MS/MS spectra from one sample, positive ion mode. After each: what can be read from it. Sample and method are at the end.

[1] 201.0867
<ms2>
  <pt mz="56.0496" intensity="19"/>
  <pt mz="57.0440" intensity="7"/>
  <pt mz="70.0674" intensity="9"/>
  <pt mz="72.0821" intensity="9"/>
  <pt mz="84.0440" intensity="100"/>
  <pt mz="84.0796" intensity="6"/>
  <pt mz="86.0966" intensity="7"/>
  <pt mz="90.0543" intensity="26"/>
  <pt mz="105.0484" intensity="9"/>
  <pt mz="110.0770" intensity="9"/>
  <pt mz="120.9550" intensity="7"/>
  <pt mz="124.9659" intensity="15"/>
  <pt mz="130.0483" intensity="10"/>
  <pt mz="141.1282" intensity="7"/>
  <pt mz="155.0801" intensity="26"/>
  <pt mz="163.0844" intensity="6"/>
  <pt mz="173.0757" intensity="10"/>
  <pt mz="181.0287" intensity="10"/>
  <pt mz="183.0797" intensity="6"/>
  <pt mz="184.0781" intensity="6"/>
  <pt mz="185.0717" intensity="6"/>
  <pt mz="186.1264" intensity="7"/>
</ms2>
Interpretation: C8H13N2O4+; most likely C8H12N2O4 as [M+H]+. No structure assigned. Likely class: Carboxylic acids and derivatives. tR 129 s.
Structure candidates for C8H12N2O4 [M+H]+, most likely first: 2-[[(2S)-5-oxopyrrolidine-2-carbonyl]amino]propanoic acid, CC(NC(=O)C1CCC(=O)N1)C(=O)O (14%) | not listed (86%)
Peak assignments: 90.0543 C3H8NO2+ | 86.0966 C5H12N+ | 84.0440 C4H6NO+ | 57.0440 C2H5N2+ | 56.0496 C3H6N+

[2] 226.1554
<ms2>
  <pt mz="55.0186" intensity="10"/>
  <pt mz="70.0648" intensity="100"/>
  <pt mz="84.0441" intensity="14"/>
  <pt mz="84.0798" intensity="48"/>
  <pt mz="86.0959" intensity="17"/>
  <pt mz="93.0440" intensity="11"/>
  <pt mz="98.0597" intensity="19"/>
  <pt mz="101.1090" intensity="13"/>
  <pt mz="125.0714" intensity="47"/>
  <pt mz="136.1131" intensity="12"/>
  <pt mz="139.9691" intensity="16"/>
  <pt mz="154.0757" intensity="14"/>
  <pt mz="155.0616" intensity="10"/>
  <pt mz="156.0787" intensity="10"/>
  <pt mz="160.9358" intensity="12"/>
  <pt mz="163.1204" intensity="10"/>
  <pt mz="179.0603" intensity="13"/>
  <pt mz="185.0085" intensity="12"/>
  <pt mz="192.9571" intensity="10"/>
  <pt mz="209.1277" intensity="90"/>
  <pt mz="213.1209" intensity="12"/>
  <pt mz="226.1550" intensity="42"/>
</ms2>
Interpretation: Composition C11H20N3O2+; not identified further. This scan alone may not settle the call. tR 129 s.
Peak assignments: 226.1550 C11H20N3O2+ (precursor) | 209.1277 C11H17N2O2+ (loss of NH3) | 136.1131 C9H14N+ (loss of C2H6N2O2) | 125.0714 C6H9N2O+ | 98.0597 C5H8NO+ | 93.0440 C5H5N2+ | 86.0959 C5H12N+ | 84.0441 C4H6NO+ | 70.0648 C4H8N+ | 55.0186 C3H3O+

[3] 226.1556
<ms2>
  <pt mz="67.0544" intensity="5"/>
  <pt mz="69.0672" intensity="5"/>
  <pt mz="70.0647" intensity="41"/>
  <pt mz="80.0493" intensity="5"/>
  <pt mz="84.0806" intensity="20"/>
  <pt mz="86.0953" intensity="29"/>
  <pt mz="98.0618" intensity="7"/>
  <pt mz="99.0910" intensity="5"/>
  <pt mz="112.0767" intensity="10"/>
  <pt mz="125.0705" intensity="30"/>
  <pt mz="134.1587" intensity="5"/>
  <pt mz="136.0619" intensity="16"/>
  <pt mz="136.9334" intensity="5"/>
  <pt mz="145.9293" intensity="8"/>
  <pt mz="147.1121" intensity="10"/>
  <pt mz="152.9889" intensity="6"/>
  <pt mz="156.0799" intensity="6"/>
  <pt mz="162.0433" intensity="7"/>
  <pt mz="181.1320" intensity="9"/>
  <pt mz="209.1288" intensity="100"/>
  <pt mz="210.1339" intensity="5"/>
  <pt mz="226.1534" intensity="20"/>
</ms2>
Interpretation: Best ion formula, uncertain: C11H20N3O2+. tR 129 s.
Peak assignments: 226.1534 C11H20N3O2+ (precursor) | 209.1288 C11H17N2O2+ (loss of NH3) | 147.1121 C6H15N2O2+ (loss of C5H5N) | 125.0705 C6H9N2O+ | 112.0767 C6H10NO+ | 99.0910 C5H11N2+ | 84.0806 C5H10N+ | 80.0493 C5H6N+ | 70.0647 C4H8N+ | 67.0544 C5H7+

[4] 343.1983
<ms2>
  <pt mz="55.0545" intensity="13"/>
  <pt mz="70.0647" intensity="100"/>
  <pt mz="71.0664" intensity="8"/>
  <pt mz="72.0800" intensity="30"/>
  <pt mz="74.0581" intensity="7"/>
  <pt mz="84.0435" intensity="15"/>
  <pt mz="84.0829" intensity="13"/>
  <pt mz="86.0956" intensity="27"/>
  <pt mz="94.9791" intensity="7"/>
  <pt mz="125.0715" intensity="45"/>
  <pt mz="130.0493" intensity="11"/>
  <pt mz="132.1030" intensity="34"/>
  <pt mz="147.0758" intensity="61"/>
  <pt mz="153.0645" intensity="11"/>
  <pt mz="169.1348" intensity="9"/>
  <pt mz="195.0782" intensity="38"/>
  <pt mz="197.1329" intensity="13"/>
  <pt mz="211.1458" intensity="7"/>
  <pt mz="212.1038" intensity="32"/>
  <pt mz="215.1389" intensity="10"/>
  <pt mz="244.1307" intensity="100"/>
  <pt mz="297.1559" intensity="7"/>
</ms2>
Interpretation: [M+H]+ of C15H26N4O5; a weak lead is Val-Pro-Gln, CC(C)C(N)C(=O)N1CCCC1C(=O)NC(CCC(N)=O)C(=O)O or something close to it. tR 129 s.
Structure candidates for C15H26N4O5 [M+H]+, most likely first: Val-Pro-Gln, CC(C)C(N)C(=O)N1CCCC1C(=O)NC(CCC(N)=O)C(=O)O (52%) | not listed (48%)
Peak assignments: 297.1559 C13H21N4O4+ (loss of C2H6O) | 215.1389 C10H19N2O3+ | 212.1038 C9H14N3O3+ | 147.0758 C5H11N2O3+ | 132.1030 C6H14NO2+ | 130.0493 C5H8NO3+ | 125.0715 C6H9N2O+ | 86.0956 C5H12N+ | 72.0800 C4H10N+ | 70.0647 C4H8N+ | 55.0545 C4H7+

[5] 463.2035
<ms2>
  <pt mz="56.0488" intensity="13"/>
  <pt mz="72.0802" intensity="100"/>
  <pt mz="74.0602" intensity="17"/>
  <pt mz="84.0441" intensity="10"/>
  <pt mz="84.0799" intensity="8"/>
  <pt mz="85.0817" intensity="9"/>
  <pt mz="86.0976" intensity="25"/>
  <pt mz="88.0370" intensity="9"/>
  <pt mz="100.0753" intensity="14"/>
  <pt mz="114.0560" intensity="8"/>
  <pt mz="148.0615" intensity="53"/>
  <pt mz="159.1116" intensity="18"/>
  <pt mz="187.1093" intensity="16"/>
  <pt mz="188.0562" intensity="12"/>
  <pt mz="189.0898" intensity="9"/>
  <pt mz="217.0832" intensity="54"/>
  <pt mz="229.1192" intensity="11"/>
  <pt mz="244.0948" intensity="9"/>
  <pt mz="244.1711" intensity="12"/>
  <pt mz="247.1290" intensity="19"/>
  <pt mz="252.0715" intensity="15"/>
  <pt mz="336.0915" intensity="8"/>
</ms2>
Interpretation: C18H31N4O10+; most likely C18H30N4O10 as [M+H]+. No structure assigned. tR 129 s.
Peak assignments: 252.0715 C8H14NO8+ | 247.1290 C10H19N2O5+ | 229.1192 C10H17N2O4+ | 188.0562 C7H10NO5+ | 148.0615 C5H10NO4+ | 114.0560 C5H8NO2+ | 100.0753 C5H10NO+ | 84.0799 C5H10N+ | 84.0441 C4H6NO+ | 74.0602 C3H8NO+ | 72.0802 C4H10N+ | 56.0488 C3H6N+

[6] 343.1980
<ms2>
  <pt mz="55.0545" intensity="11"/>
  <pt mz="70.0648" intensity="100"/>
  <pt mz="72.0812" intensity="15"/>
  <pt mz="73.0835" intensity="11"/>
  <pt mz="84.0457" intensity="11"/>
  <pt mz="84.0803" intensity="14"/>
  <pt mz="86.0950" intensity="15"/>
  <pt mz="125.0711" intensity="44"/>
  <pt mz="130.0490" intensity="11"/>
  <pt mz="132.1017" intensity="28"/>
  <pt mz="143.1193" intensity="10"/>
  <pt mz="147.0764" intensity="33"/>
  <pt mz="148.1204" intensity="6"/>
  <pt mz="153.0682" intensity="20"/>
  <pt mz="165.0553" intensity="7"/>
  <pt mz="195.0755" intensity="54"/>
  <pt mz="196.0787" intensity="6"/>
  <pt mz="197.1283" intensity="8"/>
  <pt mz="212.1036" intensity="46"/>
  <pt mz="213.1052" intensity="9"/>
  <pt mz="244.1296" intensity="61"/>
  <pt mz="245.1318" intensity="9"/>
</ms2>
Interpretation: [M+H]+ of C15H26N4O5; a weak lead is Val-Pro-Gln, CC(C)C(N)C(=O)N1CCCC1C(=O)NC(CCC(N)=O)C(=O)O or something close to it. tR 130 s.
Structure candidates for C15H26N4O5 [M+H]+, most likely first: Val-Pro-Gln, CC(C)C(N)C(=O)N1CCCC1C(=O)NC(CCC(N)=O)C(=O)O (52%) | not listed (48%)
Peak assignments: 244.1296 C10H18N3O4+ (loss of C5H9NO) | 212.1036 C9H14N3O3+ | 197.1283 C10H17N2O2+ | 165.0553 C9H9O3+ | 147.0764 C5H11N2O3+ | 132.1017 C6H14NO2+ | 125.0711 C6H9N2O+ | 84.0803 C5H10N+ | 72.0812 C4H10N+ | 70.0648 C4H8N+ | 55.0545 C4H7+

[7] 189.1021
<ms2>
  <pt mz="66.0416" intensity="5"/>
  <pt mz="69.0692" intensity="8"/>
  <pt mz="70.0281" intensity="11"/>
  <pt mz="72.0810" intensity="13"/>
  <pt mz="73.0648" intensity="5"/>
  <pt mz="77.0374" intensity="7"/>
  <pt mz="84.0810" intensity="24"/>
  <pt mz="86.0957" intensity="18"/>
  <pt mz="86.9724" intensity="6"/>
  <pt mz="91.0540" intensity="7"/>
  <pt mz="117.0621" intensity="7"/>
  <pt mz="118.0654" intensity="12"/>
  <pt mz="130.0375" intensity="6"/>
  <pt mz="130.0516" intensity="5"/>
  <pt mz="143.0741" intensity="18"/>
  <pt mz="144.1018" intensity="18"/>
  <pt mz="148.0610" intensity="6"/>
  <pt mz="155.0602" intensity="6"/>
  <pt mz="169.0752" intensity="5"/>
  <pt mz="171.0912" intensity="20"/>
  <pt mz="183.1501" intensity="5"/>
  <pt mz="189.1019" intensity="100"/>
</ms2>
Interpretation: C11H13N2O+; most likely C11H12N2O as [M+H]+. No structure assigned. tR 130 s.

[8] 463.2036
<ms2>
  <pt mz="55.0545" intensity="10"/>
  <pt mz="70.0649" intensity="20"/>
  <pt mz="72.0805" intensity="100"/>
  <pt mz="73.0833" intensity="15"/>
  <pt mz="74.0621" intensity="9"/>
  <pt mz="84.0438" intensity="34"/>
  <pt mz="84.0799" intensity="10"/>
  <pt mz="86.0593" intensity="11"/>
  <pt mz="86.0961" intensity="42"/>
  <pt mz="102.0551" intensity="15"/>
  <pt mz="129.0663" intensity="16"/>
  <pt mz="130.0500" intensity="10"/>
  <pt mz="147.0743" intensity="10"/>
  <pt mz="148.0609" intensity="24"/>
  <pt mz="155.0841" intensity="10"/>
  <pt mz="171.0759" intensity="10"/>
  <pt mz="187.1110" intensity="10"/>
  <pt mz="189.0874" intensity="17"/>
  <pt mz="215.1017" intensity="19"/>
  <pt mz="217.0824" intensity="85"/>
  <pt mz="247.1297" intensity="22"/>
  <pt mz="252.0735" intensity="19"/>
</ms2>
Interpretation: Best ion formula, uncertain: C18H31N4O10+. tR 130 s.
Structure candidates for C18H30N4O10 [M+H]+, most likely first: CC(C)C(NC(=O)C(CC(=O)O)NC(=O)C(CO)N(C)C(=O)C(N)CCC(=O)O)C(=O)O (7%) | CC(C)C(NC(=O)C(CCC(=O)O)NC(=O)C(N)CO)C(=O)NC(CCC(=O)O)C(=O)O (in silico) (4%) | not listed (89%)
Peak assignments: 252.0735 C11H12N2O5+• | 247.1297 C10H19N2O5+ | 217.0824 C8H13N2O5+ | 189.0874 C7H13N2O4+ | 187.1110 C13H15O+ | 171.0759 C7H11N2O3+ | 148.0609 C5H10NO4+ | 130.0500 C5H8NO3+ | 129.0663 C5H9N2O2+ | 102.0551 C4H8NO2+ | 86.0961 C5H12N+ | 86.0593 C4H8NO+ | 84.0799 C5H10N+ | 84.0438 C4H6NO+ | 72.0805 C4H10N+ | 70.0649 C4H8N+ | 55.0545 C4H7+

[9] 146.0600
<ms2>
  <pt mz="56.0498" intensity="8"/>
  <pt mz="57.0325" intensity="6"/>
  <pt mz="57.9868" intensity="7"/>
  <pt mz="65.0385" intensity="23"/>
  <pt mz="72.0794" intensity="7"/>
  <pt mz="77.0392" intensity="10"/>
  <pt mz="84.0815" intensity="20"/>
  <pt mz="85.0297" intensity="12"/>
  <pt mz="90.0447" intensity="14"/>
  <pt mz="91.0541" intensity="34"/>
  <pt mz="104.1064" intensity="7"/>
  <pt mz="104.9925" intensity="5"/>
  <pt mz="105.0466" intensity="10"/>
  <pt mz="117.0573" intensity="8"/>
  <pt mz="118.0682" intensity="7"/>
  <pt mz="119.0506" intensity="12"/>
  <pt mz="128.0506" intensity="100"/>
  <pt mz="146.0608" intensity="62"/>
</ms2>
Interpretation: Composition C9H8NO+; not identified further. This scan alone may not settle the call. tR 131 s.
Peak assignments: 146.0608 C9H8NO+ (precursor) | 128.0506 C9H6N+ (loss of H2O) | 91.0541 C7H7+ (loss of C2HNO) | 77.0392 C6H5+ (loss of C3H3NO) | 65.0385 C5H5+ (loss of C4H3NO)

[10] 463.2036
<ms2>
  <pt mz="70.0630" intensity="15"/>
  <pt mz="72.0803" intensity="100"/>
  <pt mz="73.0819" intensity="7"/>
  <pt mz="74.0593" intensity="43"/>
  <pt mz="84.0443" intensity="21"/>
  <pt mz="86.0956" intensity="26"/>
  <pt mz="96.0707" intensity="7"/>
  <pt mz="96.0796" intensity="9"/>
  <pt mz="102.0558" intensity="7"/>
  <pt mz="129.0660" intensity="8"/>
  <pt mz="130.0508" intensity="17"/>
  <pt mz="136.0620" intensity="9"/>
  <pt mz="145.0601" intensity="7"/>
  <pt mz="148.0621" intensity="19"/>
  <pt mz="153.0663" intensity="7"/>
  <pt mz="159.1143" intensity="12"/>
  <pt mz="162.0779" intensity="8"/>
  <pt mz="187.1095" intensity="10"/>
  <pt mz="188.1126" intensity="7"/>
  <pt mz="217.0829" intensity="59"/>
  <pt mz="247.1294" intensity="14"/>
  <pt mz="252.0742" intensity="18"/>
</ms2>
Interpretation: Best ion formula, uncertain: C18H31N4O10+. tR 131 s.
Structure candidates for C18H30N4O10 [M+H]+, most likely first: CC(C)C(NC(=O)C(CC(=O)O)NC(=O)C(CO)N(C)C(=O)C(N)CCC(=O)O)C(=O)O (7%) | CC(C)C(N)C(=O)NC(CC(=O)O)C(=O)NC(C(=O)NC(CCC(=O)O)C(=O)O)C(C)O (in silico) (4%) | not listed (89%)
Peak assignments: 252.0742 C11H12N2O5+• | 247.1294 C10H19N2O5+ | 217.0829 C8H13N2O5+ | 153.0663 C7H9N2O2+ | 145.0601 C5H9N2O3+ | 130.0508 C5H8NO3+ | 129.0660 C5H9N2O2+ | 102.0558 C4H8NO2+ | 86.0956 C5H12N+ | 84.0443 C4H6NO+ | 74.0593 C3H8NO+ | 72.0803 C4H10N+

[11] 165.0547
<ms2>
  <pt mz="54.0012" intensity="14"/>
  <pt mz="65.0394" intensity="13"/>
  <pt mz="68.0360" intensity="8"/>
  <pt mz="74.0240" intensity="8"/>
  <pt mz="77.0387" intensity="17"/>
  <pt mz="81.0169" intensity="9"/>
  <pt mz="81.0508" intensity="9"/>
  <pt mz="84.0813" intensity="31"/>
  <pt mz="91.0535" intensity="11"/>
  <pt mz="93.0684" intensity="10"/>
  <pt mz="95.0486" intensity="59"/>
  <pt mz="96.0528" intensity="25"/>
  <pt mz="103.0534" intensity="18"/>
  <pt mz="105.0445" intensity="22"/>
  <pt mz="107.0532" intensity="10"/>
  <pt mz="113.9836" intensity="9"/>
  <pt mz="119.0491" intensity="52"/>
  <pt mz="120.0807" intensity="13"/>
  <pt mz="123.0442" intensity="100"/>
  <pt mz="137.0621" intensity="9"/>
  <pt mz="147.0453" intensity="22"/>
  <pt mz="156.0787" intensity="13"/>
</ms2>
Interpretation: Losses from the precursor: H2O to 147.0453, C2H2O to 123.0442, CH2O2 to 119.0491, C2H2O3 to 91.0535. Low-mass fragments fit 123.0442 C7H7O2+, 105.0445 C6H5N2+, 77.0387 C6H5+. tR 132 s.

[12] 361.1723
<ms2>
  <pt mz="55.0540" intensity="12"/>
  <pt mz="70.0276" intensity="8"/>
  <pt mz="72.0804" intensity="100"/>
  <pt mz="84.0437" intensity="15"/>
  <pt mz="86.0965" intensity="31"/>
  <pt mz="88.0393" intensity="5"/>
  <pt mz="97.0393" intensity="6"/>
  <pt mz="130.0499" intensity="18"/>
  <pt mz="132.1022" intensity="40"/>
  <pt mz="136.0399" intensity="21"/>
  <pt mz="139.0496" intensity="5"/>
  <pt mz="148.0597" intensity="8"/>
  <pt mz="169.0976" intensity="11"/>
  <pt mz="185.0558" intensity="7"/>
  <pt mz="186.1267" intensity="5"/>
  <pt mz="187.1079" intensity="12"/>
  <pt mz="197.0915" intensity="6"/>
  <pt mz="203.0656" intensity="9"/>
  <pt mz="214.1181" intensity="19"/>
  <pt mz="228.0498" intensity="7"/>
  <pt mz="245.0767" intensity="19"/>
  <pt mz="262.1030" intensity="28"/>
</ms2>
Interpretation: [M+H]+ of C14H24N4O7; a weak lead is Val-Asn-Glu, CC(C)C(N)C(=O)NC(CC(N)=O)C(=O)NC(CCC(=O)O)C(=O)O or something close to it. tR 133 s.
Structure candidates for C14H24N4O7 [M+H]+, most likely first: Val-Asn-Glu, CC(C)C(N)C(=O)NC(CC(N)=O)C(=O)NC(CCC(=O)O)C(=O)O (42%) | not listed (58%)
Peak assignments: 262.1030 C9H16N3O6+ (loss of C5H9NO) | 245.0767 C9H13N2O6+ | 228.0498 C9H10NO6+ | 214.1181 C9H16N3O3+ | 203.0656 C7H11N2O5+ | 197.0915 C9H13N2O3+ | 187.1079 C8H15N2O3+ | 185.0558 C7H9N2O4+ | 169.0976 C8H13N2O2+ | 139.0496 C6H7N2O2+ | 136.0399 C7H6NO2+ | 132.1022 C6H14NO2+ | 130.0499 C5H8NO3+ | 97.0393 C4H5N2O+ | 88.0393 C3H6NO2+ | 86.0965 C5H12N+ | 84.0437 C4H6NO+ | 72.0804 C4H10N+ | 55.0540 C4H7+

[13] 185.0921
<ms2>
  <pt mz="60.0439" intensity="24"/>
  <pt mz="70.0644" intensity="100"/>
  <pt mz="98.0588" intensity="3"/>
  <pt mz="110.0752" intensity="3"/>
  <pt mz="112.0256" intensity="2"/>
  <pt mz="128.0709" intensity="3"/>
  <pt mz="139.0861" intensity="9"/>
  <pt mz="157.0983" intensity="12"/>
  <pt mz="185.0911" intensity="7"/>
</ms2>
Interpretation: C8H13N2O3+; most likely C8H12N2O3 as [M+H]+. No structure assigned. This scan alone may not settle the call. tR 134 s.
Structure candidates for C8H12N2O3 [M+H]+, most likely first: O=C1NC(CO)C(=O)N2CCCC12 (31%) | O=C1C(CO)NC(=O)N2CCCC12 (7%) | not listed (62%)
Peak assignments: 185.0911 C8H13N2O3+ (precursor) | 157.0983 C7H13N2O2+ (loss of CO) | 139.0861 C7H11N2O+ (loss of CH2O2) | 70.0644 C4H8N+ | 60.0439 C2H6NO+

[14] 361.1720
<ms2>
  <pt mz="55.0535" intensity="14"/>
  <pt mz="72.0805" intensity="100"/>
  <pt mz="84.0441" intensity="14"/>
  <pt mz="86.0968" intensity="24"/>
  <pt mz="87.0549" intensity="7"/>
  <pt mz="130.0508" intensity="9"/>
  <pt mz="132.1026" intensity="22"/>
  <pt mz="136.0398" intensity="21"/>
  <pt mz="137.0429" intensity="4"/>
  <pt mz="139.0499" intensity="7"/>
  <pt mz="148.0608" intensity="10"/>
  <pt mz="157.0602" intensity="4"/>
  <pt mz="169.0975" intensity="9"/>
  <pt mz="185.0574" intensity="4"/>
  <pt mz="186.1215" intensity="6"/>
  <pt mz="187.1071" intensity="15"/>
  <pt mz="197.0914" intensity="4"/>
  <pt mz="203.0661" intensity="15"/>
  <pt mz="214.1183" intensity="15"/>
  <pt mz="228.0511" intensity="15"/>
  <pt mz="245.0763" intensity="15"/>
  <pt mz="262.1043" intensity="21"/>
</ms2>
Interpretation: [M+H]+ of C14H24N4O7; a weak lead is Val-Asn-Glu, CC(C)C(N)C(=O)NC(CC(N)=O)C(=O)NC(CCC(=O)O)C(=O)O or something close to it. tR 134 s.
Structure candidates for C14H24N4O7 [M+H]+, most likely first: Val-Asn-Glu, CC(C)C(N)C(=O)NC(CC(N)=O)C(=O)NC(CCC(=O)O)C(=O)O (42%) | not listed (58%)
Peak assignments: 262.1043 C9H16N3O6+ (loss of C5H9NO) | 245.0763 C9H13N2O6+ | 228.0511 C9H10NO6+ | 214.1183 C9H16N3O3+ | 203.0661 C7H11N2O5+ | 187.1071 C8H15N2O3+ | 169.0975 C8H13N2O2+ | 157.0602 C6H9N2O3+ | 148.0608 C5H10NO4+ | 139.0499 C6H7N2O2+ | 136.0398 C7H6NO2+ | 132.1026 C6H14NO2+ | 130.0508 C5H8NO3+ | 87.0549 C3H7N2O+ | 86.0968 C5H12N+ | 84.0441 C4H6NO+ | 72.0805 C4H10N+ | 55.0535 C4H7+

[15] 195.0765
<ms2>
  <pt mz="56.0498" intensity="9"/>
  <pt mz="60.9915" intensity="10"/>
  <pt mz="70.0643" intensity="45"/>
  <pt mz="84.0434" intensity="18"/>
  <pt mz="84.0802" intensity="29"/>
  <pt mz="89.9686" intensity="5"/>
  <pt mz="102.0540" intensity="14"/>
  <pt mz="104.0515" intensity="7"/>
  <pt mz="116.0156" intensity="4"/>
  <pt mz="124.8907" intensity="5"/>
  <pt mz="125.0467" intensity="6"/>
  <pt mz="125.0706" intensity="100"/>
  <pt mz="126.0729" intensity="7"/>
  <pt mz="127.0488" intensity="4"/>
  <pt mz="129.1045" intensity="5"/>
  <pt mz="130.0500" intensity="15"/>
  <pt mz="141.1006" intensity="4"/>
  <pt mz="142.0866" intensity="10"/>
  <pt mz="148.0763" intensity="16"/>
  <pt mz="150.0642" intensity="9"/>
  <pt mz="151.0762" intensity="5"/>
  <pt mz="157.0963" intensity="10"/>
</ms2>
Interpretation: Best ion formula, uncertain: C9H11N2O3+. tR 136 s.
Peak assignments: 130.0500 C5H8NO3+ (loss of C4H3N) | 125.0706 C6H9N2O+ (loss of C3H2O2) | 70.0643 C4H8N+ | 60.9915 CHO3+ | 56.0498 C3H6N+

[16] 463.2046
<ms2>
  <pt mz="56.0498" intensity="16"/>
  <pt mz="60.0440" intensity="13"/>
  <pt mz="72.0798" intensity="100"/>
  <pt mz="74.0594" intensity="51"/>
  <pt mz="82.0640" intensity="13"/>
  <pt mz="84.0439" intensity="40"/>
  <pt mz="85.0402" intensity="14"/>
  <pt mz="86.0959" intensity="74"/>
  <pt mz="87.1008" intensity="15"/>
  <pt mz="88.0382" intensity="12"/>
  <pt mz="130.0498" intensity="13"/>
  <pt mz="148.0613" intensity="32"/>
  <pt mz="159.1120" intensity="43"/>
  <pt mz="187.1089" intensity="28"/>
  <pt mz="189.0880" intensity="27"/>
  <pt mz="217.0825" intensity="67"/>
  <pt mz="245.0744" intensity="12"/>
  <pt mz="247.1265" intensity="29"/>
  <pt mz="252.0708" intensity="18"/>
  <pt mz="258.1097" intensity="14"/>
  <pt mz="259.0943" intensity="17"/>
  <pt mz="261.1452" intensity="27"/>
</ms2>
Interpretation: C18H31N4O10+; most likely C18H30N4O10 as [M+H]+. No structure assigned. Likely class: Polypeptides. tR 136 s.
Peak assignments: 261.1452 C11H21N2O5+ | 258.1097 C12H18O6+• | 252.0708 C8H14NO8+ | 217.0825 C8H13N2O5+ | 189.0880 C7H13N2O4+ | 187.1089 C8H15N2O3+ | 148.0613 C5H10NO4+ | 130.0498 C5H8NO3+ | 86.0959 C5H12N+ | 85.0402 C3H5N2O+ | 84.0439 C4H6NO+ | 74.0594 C3H8NO+ | 60.0440 C2H6NO+ | 56.0498 C3H6N+

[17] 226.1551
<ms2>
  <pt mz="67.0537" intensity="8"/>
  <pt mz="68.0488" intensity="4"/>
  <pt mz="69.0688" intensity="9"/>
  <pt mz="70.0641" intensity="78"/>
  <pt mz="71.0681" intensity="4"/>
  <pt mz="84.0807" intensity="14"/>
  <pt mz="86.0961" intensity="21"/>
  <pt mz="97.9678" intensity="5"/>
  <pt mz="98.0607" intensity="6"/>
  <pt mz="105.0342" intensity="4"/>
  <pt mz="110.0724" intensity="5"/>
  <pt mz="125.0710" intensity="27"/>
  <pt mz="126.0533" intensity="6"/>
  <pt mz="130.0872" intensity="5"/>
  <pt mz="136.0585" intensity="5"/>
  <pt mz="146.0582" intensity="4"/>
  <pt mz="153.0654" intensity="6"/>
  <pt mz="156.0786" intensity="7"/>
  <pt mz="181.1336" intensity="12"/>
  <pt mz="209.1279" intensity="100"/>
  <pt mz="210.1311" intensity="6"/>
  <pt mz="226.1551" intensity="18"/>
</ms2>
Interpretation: C11H20N3O2+; most likely C11H19N3O2 as [M+H]+. No structure assigned. Likely class: Carboxylic acids and derivatives. tR 137 s.
Peak assignments: 226.1551 C11H20N3O2+ (precursor) | 209.1279 C11H17N2O2+ (loss of NH3) | 181.1336 C10H17N2O+ (loss of CH3NO) | 153.0654 C7H9N2O2+ (loss of C4H11N) | 130.0872 C6H12NO2+ (loss of C5H8N2) | 125.0710 C6H9N2O+ | 98.0607 C5H8NO+ | 86.0961 C5H12N+ | 84.0807 C5H10N+ | 68.0488 C4H6N+ | 67.0537 C5H7+

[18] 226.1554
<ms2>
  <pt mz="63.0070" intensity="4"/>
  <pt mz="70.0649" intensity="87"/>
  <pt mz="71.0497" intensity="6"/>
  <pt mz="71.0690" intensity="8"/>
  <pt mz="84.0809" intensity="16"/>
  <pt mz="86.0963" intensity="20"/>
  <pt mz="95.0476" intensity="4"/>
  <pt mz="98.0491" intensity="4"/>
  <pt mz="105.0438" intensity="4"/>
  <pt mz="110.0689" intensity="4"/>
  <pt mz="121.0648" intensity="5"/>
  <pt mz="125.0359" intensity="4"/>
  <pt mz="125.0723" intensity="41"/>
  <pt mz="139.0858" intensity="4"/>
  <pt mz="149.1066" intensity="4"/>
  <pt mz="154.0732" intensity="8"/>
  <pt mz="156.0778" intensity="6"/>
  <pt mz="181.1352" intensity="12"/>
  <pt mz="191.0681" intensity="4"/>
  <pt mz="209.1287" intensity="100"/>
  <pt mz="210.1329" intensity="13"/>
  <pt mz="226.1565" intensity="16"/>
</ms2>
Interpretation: C11H20N3O2+; most likely C11H19N3O2 as [M+H]+. No structure assigned. Likely class: Carboxylic acids and derivatives. tR 138 s.
Structure candidates for C11H19N3O2 [M+H]+, most likely first: NCCCCC1NC(=O)C2CCCN2C1=O (30%) | not listed (70%)
Peak assignments: 226.1565 C11H20N3O2+ (precursor) | 209.1287 C11H17N2O2+ (loss of NH3) | 156.0778 C6H10N3O2+ (loss of C5H10) | 149.1066 C9H13N2+ (loss of C2H7NO2) | 121.0648 C8H9O+ | 86.0963 C5H12N+ | 84.0809 C5H10N+ | 71.0497 C4H7O+ | 70.0649 C4H8N+

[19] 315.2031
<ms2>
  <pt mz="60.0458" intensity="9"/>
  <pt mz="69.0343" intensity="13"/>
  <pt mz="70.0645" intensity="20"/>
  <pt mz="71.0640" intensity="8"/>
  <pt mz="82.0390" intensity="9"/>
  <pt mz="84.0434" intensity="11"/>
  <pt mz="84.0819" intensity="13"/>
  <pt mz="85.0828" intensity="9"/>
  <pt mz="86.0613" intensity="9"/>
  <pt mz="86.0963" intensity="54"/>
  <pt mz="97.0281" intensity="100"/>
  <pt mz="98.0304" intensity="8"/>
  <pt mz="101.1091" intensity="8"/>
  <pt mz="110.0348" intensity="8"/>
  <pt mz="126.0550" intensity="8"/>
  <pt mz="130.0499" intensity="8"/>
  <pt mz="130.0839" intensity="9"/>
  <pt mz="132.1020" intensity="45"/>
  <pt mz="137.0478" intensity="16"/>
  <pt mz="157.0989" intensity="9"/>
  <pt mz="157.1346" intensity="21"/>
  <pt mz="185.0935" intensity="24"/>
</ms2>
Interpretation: [M+H]+ of C14H26N4O4; a weak lead is alanylprolyllysine, CC(N)C(=O)N1CCCC1C(=O)NC(CCCCN)C(=O)O or something close to it. This scan alone may not settle the call. tR 139 s.
Structure candidates for C14H26N4O4 [M+H]+, most likely first: prolylalanyllysine, CC(NC(=O)C1CCCN1)C(=O)NC(CCCCN)C(=O)O (11%) | alanylprolyllysine, CC(N)C(=O)N1CCCC1C(=O)NC(CCCCN)C(=O)O (11%) | Pro-Lys-Ala, CC(NC(=O)C(CCCCN)NC(=O)C1CCCN1)C(=O)O (10%) | Lys-Pro-Ala, CC(NC(=O)C1CCCN1C(=O)C(N)CCCCN)C(=O)O (4%) | not listed (64%)
Peak assignments: 157.1346 C8H17N2O+ | 137.0478 C7H7NO2+• | 132.1020 C6H14NO2+ | 130.0499 C5H8NO3+ | 126.0550 C6H8NO2+ | 110.0348 C4H4N3O+ | 97.0281 C5H5O2+ | 86.0963 C5H12N+ | 70.0645 C4H8N+ | 69.0343 C4H5O+

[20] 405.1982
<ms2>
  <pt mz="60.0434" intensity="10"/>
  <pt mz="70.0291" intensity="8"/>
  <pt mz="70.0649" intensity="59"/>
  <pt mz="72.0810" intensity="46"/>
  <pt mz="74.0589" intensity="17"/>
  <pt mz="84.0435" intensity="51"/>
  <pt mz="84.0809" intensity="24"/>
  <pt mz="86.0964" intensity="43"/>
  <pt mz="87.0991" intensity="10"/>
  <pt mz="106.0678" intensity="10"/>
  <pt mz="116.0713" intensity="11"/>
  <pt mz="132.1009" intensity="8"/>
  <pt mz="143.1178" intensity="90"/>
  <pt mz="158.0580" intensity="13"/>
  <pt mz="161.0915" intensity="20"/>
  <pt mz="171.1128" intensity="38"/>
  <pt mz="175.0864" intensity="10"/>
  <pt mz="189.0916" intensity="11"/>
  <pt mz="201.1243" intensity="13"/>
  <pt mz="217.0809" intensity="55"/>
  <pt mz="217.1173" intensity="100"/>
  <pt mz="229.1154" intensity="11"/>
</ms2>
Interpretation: C16H29N4O8+; most likely C16H28N4O8 as [M+H]+. No structure assigned. Likely class: Polypeptides. tR 139 s.
Peak assignments: 229.1154 C5H17N4O6+ | 201.1243 C9H17N2O3+ | 189.0916 C12H13O2+ | 175.0864 C10H11N2O+ | 171.1128 C8H15N2O2+ | 161.0915 C6H13N2O3+ | 143.1178 C7H15N2O+ | 116.0713 C5H10NO2+ | 86.0964 C5H12N+ | 84.0809 C5H10N+ | 72.0810 C4H10N+ | 70.0649 C4H8N+ | 70.0291 C3H4NO+

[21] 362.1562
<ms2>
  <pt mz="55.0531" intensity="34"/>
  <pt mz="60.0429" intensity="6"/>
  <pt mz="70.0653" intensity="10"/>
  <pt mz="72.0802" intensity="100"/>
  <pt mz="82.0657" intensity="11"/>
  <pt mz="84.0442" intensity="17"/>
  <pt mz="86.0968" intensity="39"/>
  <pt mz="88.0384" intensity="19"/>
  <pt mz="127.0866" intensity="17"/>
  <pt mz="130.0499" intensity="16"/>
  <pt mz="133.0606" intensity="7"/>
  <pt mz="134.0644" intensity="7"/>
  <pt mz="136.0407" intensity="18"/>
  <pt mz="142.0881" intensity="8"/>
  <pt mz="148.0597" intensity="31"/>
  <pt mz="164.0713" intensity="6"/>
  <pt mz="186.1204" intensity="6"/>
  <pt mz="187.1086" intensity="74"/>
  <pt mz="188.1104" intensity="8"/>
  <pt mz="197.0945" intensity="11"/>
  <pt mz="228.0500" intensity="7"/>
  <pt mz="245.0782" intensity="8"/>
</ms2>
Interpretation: [M+H]+ of C14H23N3O8; a weak lead is Asp-Val-Glu, CC(C)C(NC(=O)C(N)CC(=O)O)C(=O)NC(CCC(=O)O)C(=O)O or something close to it. tR 139 s.
Structure candidates for C14H23N3O8 [M+H]+, most likely first: Asp-Val-Glu, CC(C)C(NC(=O)C(N)CC(=O)O)C(=O)NC(CCC(=O)O)C(=O)O (42%) | Val-Asp-Glu, CC(C)C(N)C(=O)NC(CC(=O)O)C(=O)NC(CCC(=O)O)C(=O)O (7%) | not listed (51%)
Peak assignments: 228.0500 C9H10NO6+ | 197.0945 C12H11N3+• | 187.1086 C8H15N2O3+ | 164.0713 C9H10NO2+ | 148.0597 C5H10NO4+ | 133.0606 C4H9N2O3+ | 130.0499 C5H8NO3+ | 127.0866 C6H11N2O+ | 88.0384 C3H6NO2+ | 86.0968 C5H12N+ | 84.0442 C4H6NO+ | 82.0657 C5H8N+ | 72.0802 C4H10N+ | 70.0653 C4H8N+

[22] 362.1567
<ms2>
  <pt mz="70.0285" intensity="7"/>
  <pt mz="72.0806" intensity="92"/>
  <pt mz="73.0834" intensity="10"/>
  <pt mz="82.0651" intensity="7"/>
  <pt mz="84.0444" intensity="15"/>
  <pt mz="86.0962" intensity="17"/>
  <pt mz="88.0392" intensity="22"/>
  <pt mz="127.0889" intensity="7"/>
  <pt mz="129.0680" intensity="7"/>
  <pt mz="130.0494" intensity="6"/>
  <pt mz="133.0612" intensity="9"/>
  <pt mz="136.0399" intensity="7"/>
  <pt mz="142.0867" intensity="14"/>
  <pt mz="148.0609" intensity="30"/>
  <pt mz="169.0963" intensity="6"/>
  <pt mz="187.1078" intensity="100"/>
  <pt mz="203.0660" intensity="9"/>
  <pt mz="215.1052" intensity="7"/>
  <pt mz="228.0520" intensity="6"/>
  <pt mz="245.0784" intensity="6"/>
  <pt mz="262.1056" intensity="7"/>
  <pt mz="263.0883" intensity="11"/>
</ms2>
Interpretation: [M+H]+ of C14H23N3O8; a weak lead is Asp-Val-Glu, CC(C)C(NC(=O)C(N)CC(=O)O)C(=O)NC(CCC(=O)O)C(=O)O or something close to it. Likely class: Polypeptides. tR 139 s.
Structure candidates for C14H23N3O8 [M+H]+, most likely first: Asp-Val-Glu, CC(C)C(NC(=O)C(N)CC(=O)O)C(=O)NC(CCC(=O)O)C(=O)O (42%) | Val-Asp-Glu, CC(C)C(N)C(=O)NC(CC(=O)O)C(=O)NC(CCC(=O)O)C(=O)O (7%) | not listed (51%)
Peak assignments: 263.0883 C9H15N2O7+ (loss of C5H9NO) | 203.0660 C7H11N2O5+ | 187.1078 C8H15N2O3+ | 148.0609 C5H10NO4+ | 142.0867 C7H12NO2+ | 136.0399 C7H6NO2+ | 133.0612 C4H9N2O3+ | 130.0494 C5H8NO3+ | 88.0392 C3H6NO2+ | 86.0962 C5H12N+ | 84.0444 C4H6NO+ | 82.0651 C5H8N+ | 72.0806 C4H10N+ | 70.0285 C3H4NO+

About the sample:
Organism or sample type: Pseudomonas aeruginosa
MS platform: timsTOF Pro
Sample: strain: isolate CH2706; method: reversed-phase C18 LC-MS, ESI positive, timsTOF Pro; medium: LB medium; time: grown to OD600 about 2; extract: methanol; material: bacterial cell pellet
Project: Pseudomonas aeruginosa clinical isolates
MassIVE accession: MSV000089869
